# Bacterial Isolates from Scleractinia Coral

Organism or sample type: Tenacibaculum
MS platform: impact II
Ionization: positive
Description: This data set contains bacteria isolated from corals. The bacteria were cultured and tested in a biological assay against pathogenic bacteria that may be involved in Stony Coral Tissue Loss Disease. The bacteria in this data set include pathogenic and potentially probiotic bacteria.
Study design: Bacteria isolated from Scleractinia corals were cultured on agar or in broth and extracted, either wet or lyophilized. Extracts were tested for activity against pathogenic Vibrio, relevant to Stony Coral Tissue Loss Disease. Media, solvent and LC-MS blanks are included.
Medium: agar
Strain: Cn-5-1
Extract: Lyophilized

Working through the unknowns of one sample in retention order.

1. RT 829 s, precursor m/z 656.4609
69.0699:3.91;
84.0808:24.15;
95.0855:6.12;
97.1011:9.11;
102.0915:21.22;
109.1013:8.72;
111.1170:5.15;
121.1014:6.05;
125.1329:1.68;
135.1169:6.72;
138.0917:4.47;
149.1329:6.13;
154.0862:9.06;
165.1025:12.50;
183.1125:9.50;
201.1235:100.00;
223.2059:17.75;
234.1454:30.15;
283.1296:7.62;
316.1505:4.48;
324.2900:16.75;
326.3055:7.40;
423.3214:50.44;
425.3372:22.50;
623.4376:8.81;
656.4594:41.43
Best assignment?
Ion C33H62N5O8+, likely [M+H]+ of C33H61N5O8; structure open.
Structure candidates for C33H61N5O8 [M+H]+, most likely first: CC(C)CCCCCCCCCC=CC(=O)N(O)CCCCCNC(=O)CCC(=O)N(O)CCCCCNC(=O)CCC(=O)NO 44% | other 56%
Assigned peaks: 84.0808 C5H10N+ | 95.0855 C7H11+ | 97.1011 C7H13+ | 102.0915 C5H12NO+ | 109.1013 C8H13+ | 111.1170 C8H15+ | 121.1014 C9H13+ | 135.1169 C10H15+ | 138.0917 C8H12NO+ | 149.1329 C11H17+ | 154.0862 C8H12NO2+ | 183.1125 C9H15N2O2+ | 223.2059 C15H27O+ | 234.1454 C9H20N3O4+ | 283.1296 C13H19N2O5+ | 316.1505 C13H22N3O6+ | 324.2900 C20H38NO2+ | 326.3055 C20H40NO2+ | 423.3214 C24H43N2O4+ | 425.3372 C24H45N2O4+ | 656.4594 precursor

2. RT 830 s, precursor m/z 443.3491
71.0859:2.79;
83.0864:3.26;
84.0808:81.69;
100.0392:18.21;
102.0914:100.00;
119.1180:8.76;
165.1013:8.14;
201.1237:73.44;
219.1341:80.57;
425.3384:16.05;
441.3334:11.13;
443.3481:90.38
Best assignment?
Ion C24H47N2O5+, likely [M+H]+ of C24H46N2O5; structure open.
Assigned peaks: 84.0808 C5H10N+ | 100.0392 C4H6NO2+ | 102.0914 C5H12NO+ | 119.1180 C5H15N2O+ | 219.1341 C9H19N2O4+ | 425.3384 C24H45N2O4+ (H2O lost) | 443.3481 precursor

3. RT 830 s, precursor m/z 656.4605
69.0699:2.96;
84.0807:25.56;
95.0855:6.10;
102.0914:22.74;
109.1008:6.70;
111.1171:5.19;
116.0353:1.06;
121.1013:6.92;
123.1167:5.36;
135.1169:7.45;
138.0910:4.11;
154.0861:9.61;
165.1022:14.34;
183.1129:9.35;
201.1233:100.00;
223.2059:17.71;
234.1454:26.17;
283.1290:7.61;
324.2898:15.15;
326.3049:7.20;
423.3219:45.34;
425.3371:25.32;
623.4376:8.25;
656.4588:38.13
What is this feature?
Ion C33H62N5O8+, likely [M+H]+ of C33H61N5O8; structure open.
Structure candidates for C33H61N5O8 [M+H]+, most likely first: CC(C)CCCCCCCCCC=CC(=O)N(O)CCCCCNC(=O)CCC(=O)N(O)CCCCCNC(=O)CCC(=O)NO 44% | other 56%
Assigned peaks: 84.0807 C5H10N+ | 95.0855 C7H11+ | 102.0914 C5H12NO+ | 109.1008 C8H13+ | 111.1171 C8H15+ | 121.1013 C9H13+ | 123.1167 C9H15+ | 135.1169 C10H15+ | 138.0910 C8H12NO+ | 154.0861 C8H12NO2+ | 183.1129 C9H15N2O2+ | 223.2059 C15H27O+ | 234.1454 C9H20N3O4+ | 283.1290 C13H19N2O5+ | 324.2898 C20H38NO2+ | 326.3049 C20H40NO2+ | 423.3219 C24H43N2O4+ | 425.3371 C24H45N2O4+ | 656.4588 precursor

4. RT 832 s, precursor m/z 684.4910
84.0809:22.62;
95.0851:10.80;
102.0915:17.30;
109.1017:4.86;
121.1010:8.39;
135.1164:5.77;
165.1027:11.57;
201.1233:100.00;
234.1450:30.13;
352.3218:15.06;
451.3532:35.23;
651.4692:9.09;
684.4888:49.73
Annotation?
Ion C35H66N5O8+, likely [M+H]+ of C35H65N5O8; structure open.
Assigned peaks: 84.0809 C5H10N+ | 95.0851 C7H11+ | 102.0915 C5H12NO+ | 109.1017 C8H13+ | 121.1010 C9H13+ | 135.1164 C10H15+ | 234.1450 C9H20N3O4+ | 352.3218 C22H42NO2+ | 451.3532 C26H47N2O4+ | 684.4888 precursor

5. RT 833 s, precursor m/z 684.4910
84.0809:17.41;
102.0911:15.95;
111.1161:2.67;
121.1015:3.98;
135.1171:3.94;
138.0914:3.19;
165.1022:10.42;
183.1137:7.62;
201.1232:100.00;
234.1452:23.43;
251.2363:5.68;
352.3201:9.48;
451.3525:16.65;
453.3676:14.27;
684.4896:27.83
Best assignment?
Ion C35H66N5O8+, likely [M+H]+ of C35H65N5O8; structure open.
Assigned peaks: 84.0809 C5H10N+ | 102.0911 C5H12NO+ | 183.1137 C9H15N2O2+ | 234.1452 C9H20N3O4+ | 251.2363 C17H31O+ | 352.3201 C22H42NO2+ | 451.3525 C26H47N2O4+ | 453.3676 C26H49N2O4+ | 684.4896 precursor

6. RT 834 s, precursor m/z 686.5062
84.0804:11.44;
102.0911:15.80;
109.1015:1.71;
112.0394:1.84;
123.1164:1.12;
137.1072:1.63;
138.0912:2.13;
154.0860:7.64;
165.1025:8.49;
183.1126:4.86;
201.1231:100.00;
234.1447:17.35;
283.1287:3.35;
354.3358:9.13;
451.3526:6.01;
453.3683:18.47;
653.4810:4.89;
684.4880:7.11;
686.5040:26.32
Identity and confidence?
Ion C35H68N5O8+, likely [M+H]+ of C35H67N5O8; structure open. Class: Fatty Acyls.
Structure candidates for C35H67N5O8 [M+H]+, most likely first: CCCCCCCCCCCCCCCCC(=O)N(O)CCCCCNC(=O)CCC(=O)N(O)CCCCCNC(=O)CCC(=O)NO (in silico) 9% | CC(C)CCCCCCCCCCCCCC(=O)N(O)CCCCCNC(=O)CCC(=O)N(O)CCCCCNC(=O)CCC(=O)NO (in silico) 5% | other 86%
Assigned peaks: 84.0804 C5H10N+ | 102.0911 C5H12NO+ | 154.0860 C8H12NO2+ | 183.1126 C9H15N2O2+ | 234.1447 C9H20N3O4+ | 354.3358 C22H44NO2+ | 451.3526 C26H47N2O4+ | 453.3683 C26H49N2O4+ | 686.5040 precursor

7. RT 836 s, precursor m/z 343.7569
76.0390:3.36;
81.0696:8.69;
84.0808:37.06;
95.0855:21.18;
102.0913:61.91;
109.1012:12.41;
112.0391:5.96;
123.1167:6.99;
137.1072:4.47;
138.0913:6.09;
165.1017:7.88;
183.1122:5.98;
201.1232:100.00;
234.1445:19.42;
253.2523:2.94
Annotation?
By mass alone: 123.1167 C9H15+, 112.0391 C5H6NO2+, 109.1012 C8H13+, 95.0855 C7H11+, 84.0808 C5H10N+, 81.0696 C6H9+. Commonly read as 84.0808 (lysine or pipecolate immonium), though other structures fit.

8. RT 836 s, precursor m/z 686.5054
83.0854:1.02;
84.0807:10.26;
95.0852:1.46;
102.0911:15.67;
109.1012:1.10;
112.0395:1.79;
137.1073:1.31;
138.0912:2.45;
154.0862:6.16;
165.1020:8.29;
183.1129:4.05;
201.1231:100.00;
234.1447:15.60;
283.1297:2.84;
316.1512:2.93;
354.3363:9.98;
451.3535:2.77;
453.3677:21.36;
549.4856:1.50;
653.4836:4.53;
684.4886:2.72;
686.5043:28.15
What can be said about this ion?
Ion C35H68N5O8+, likely [M+H]+ of C35H67N5O8; structure open. Class: Fatty Acyls.
Structure candidates for C35H67N5O8 [M+H]+, most likely first: CCCCCCCCCCCCCCCCC(=O)N(O)CCCCCNC(=O)CCC(=O)N(O)CCCCCNC(=O)CCC(=O)NO (in silico) 9% | CC(C)CCCCCCCCCCCCCC(=O)N(O)CCCCCNC(=O)CCC(=O)N(O)CCCCCNC(=O)CCC(=O)NO (in silico) 5% | other 86%
Assigned peaks: 84.0807 C5H10N+ | 102.0911 C5H12NO+ | 154.0862 C8H12NO2+ | 183.1129 C9H15N2O2+ | 234.1447 C9H20N3O4+ | 354.3363 C22H44NO2+ | 453.3677 C26H49N2O4+ | 686.5043 precursor

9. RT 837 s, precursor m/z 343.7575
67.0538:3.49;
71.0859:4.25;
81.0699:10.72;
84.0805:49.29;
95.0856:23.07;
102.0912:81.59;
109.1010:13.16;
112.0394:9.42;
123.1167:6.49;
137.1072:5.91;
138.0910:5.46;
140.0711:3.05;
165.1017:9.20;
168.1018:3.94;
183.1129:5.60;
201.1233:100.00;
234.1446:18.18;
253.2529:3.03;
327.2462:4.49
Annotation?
By mass alone: 137.1072 C8H13N2+, 123.1167 C9H15+, 112.0394 C5H6NO2+, 109.1010 C8H13+, 95.0856 C7H11+, 84.0805 C5H10N+, 81.0699 C6H9+. Commonly read as 84.0805 (lysine or pipecolate immonium), though other structures fit.

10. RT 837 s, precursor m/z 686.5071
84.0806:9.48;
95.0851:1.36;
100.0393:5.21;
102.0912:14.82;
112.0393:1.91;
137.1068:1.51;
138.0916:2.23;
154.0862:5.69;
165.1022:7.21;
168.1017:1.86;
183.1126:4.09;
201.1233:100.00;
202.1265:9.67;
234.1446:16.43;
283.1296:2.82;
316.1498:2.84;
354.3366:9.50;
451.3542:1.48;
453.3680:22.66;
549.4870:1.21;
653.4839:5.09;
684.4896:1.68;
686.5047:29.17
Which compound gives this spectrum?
Ion C35H68N5O8+, likely [M+H]+ of C35H67N5O8; structure open. Class: Fatty Acyls.
Structure candidates for C35H67N5O8 [M+H]+, most likely first: CCCCCCCCCCCCCCCCC(=O)N(O)CCCCCNC(=O)CCC(=O)N(O)CCCCCNC(=O)CCC(=O)NO (in silico) 9% | CC(C)CCCCCCCCCCCCCC(=O)N(O)CCCCCNC(=O)CCC(=O)N(O)CCCCCNC(=O)CCC(=O)NO (in silico) 5% | other 86%
Assigned peaks: 84.0806 C5H10N+ | 100.0393 C4H6NO2+ | 102.0912 C5H12NO+ | 154.0862 C8H12NO2+ | 183.1126 C9H15N2O2+ | 234.1446 C9H20N3O4+ | 354.3366 C22H44NO2+ | 453.3680 C26H49N2O4+ | 686.5047 precursor

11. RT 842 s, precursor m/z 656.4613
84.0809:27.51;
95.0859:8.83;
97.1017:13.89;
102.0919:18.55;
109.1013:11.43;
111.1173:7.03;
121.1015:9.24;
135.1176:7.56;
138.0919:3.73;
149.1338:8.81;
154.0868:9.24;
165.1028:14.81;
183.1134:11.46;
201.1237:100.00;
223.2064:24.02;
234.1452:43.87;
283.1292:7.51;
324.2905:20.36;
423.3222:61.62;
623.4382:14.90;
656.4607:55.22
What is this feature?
Ion C33H62N5O8+, likely [M+H]+ of C33H61N5O8; structure open.
Structure candidates for C33H61N5O8 [M+H]+, most likely first: CC(C)CCCCCCCCCC=CC(=O)N(O)CCCCCNC(=O)CCC(=O)N(O)CCCCCNC(=O)CCC(=O)NO 44% | other 56%
Assigned peaks: 84.0809 C5H10N+ | 95.0859 C7H11+ | 97.1017 C7H13+ | 102.0919 C5H12NO+ | 109.1013 C8H13+ | 111.1173 C8H15+ | 121.1015 C9H13+ | 135.1176 C10H15+ | 154.0868 C8H12NO2+ | 183.1134 C9H15N2O2+ | 223.2064 C15H27O+ | 234.1452 C9H20N3O4+ | 283.1292 C13H19N2O5+ | 324.2905 C20H38NO2+ | 423.3222 C24H43N2O4+ | 656.4607 precursor

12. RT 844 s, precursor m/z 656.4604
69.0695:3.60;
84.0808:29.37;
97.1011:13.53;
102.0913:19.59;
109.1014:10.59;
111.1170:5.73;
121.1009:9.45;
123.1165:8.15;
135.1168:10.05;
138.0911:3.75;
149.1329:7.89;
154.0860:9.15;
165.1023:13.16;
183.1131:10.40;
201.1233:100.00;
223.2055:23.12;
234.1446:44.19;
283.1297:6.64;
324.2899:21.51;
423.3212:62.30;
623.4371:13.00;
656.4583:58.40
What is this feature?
Ion C33H62N5O8+, likely [M+H]+ of C33H61N5O8; structure open.
Structure candidates for C33H61N5O8 [M+H]+, most likely first: CC(C)CCCCCCCCCC=CC(=O)N(O)CCCCCNC(=O)CCC(=O)N(O)CCCCCNC(=O)CCC(=O)NO 44% | other 56%
Assigned peaks: 84.0808 C5H10N+ | 97.1011 C7H13+ | 102.0913 C5H12NO+ | 109.1014 C8H13+ | 111.1170 C8H15+ | 121.1009 C9H13+ | 123.1165 C9H15+ | 135.1168 C10H15+ | 149.1329 C11H17+ | 154.0860 C8H12NO2+ | 183.1131 C9H15N2O2+ | 223.2055 C15H27O+ | 234.1446 C9H20N3O4+ | 283.1297 C13H19N2O5+ | 324.2899 C20H38NO2+ | 423.3212 C24H43N2O4+ | 656.4583 precursor

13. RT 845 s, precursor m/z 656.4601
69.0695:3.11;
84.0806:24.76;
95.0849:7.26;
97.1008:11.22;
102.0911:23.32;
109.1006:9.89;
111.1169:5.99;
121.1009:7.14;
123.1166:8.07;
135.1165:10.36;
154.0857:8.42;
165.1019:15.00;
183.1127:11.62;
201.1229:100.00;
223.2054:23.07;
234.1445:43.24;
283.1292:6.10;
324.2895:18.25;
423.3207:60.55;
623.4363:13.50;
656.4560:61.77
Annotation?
Ion C33H62N5O8+, likely [M+H]+ of C33H61N5O8; structure open.
Structure candidates for C33H61N5O8 [M+H]+, most likely first: CC(C)CCCCCCCCCC=CC(=O)N(O)CCCCCNC(=O)CCC(=O)N(O)CCCCCNC(=O)CCC(=O)NO 44% | other 56%
Assigned peaks: 84.0806 C5H10N+ | 95.0849 C7H11+ | 97.1008 C7H13+ | 102.0911 C5H12NO+ | 109.1006 C8H13+ | 111.1169 C8H15+ | 121.1009 C9H13+ | 123.1166 C9H15+ | 135.1165 C10H15+ | 154.0857 C8H12NO2+ | 183.1127 C9H15N2O2+ | 223.2054 C15H27O+ | 234.1445 C9H20N3O4+ | 283.1292 C13H19N2O5+ | 324.2895 C20H38NO2+ | 423.3207 C24H43N2O4+ | 656.4560 precursor

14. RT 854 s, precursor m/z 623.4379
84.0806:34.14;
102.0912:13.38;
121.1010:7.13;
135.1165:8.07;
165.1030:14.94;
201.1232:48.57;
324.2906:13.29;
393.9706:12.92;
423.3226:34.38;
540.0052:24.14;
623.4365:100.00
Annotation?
By mass alone: 135.1165 C10H15+, 121.1010 C9H13+, 84.0806 C5H10N+. Commonly read as 84.0806 (lysine or pipecolate immonium), though other structures fit.

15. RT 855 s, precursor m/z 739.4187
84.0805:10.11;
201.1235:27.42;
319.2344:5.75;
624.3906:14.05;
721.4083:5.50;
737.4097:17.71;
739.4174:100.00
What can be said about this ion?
Losses from the precursor: H2O to 721.4083. By mass alone: 84.0805 C5H10N+. Commonly read as 84.0805 (lysine or pipecolate immonium), though other structures fit.

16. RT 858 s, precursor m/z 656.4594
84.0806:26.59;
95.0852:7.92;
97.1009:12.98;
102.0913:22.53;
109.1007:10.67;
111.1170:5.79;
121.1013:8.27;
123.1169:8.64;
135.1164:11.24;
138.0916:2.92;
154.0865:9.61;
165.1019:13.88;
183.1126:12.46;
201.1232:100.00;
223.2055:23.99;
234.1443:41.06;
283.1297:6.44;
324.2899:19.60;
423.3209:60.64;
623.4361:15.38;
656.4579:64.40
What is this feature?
Ion C33H62N5O8+, likely [M+H]+ of C33H61N5O8; structure open.
Structure candidates for C33H61N5O8 [M+H]+, most likely first: CC(C)CCCCCCCCCC=CC(=O)N(O)CCCCCNC(=O)CCC(=O)N(O)CCCCCNC(=O)CCC(=O)NO 44% | other 56%
Assigned peaks: 84.0806 C5H10N+ | 95.0852 C7H11+ | 97.1009 C7H13+ | 102.0913 C5H12NO+ | 109.1007 C8H13+ | 111.1170 C8H15+ | 121.1013 C9H13+ | 123.1169 C9H15+ | 135.1164 C10H15+ | 154.0865 C8H12NO2+ | 183.1126 C9H15N2O2+ | 223.2055 C15H27O+ | 234.1443 C9H20N3O4+ | 283.1297 C13H19N2O5+ | 324.2899 C20H38NO2+ | 423.3209 C24H43N2O4+ | 656.4579 precursor

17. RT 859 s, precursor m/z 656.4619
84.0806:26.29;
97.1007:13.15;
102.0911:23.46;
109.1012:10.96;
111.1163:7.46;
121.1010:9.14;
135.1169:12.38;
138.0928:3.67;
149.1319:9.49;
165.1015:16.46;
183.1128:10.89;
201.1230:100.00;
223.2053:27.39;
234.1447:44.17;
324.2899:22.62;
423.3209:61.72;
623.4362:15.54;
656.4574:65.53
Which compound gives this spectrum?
Ion C33H62N5O8+, likely [M+H]+ of C33H61N5O8; structure open.
Structure candidates for C33H61N5O8 [M+H]+, most likely first: CC(C)CCCCCCCCCC=CC(=O)N(O)CCCCCNC(=O)CCC(=O)N(O)CCCCCNC(=O)CCC(=O)NO 44% | other 56%
Assigned peaks: 84.0806 C5H10N+ | 97.1007 C7H13+ | 102.0911 C5H12NO+ | 109.1012 C8H13+ | 111.1163 C8H15+ | 121.1010 C9H13+ | 135.1169 C10H15+ | 149.1319 C11H17+ | 183.1128 C9H15N2O2+ | 223.2053 C15H27O+ | 234.1447 C9H20N3O4+ | 324.2899 C20H38NO2+ | 423.3209 C24H43N2O4+ | 656.4574 precursor

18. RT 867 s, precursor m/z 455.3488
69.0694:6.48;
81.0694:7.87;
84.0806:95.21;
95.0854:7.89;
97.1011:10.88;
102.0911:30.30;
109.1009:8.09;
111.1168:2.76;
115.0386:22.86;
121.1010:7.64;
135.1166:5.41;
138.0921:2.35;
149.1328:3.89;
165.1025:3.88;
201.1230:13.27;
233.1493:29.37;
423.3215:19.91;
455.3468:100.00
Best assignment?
Ion C25H47N2O5+, likely [M+H]+ of C25H46N2O5; structure open.
Assigned peaks: 69.0694 C5H9+ | 81.0694 C6H9+ | 84.0806 C5H10N+ | 95.0854 C7H11+ | 97.1011 C7H13+ | 102.0911 C5H12NO+ | 109.1009 C8H13+ | 115.0386 C5H7O3+ | 121.1010 C9H13+ | 135.1166 C10H15+ | 149.1328 C11H17+ | 233.1493 C10H21N2O4+ | 423.3215 C24H43N2O4+ (CH4O lost) | 455.3468 precursor

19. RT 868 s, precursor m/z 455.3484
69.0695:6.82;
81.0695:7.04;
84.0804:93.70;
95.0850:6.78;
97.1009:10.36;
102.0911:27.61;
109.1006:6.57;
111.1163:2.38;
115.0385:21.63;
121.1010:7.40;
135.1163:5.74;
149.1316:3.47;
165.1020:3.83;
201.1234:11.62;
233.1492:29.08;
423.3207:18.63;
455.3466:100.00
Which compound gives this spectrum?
Ion C25H47N2O5+, likely [M+H]+ of C25H46N2O5; structure open.
Assigned peaks: 69.0695 C5H9+ | 81.0695 C6H9+ | 84.0804 C5H10N+ | 95.0850 C7H11+ | 97.1009 C7H13+ | 102.0911 C5H12NO+ | 109.1006 C8H13+ | 115.0385 C5H7O3+ | 121.1010 C9H13+ | 135.1163 C10H15+ | 233.1492 C10H21N2O4+ | 423.3207 C24H43N2O4+ (CH4O lost) | 455.3466 precursor
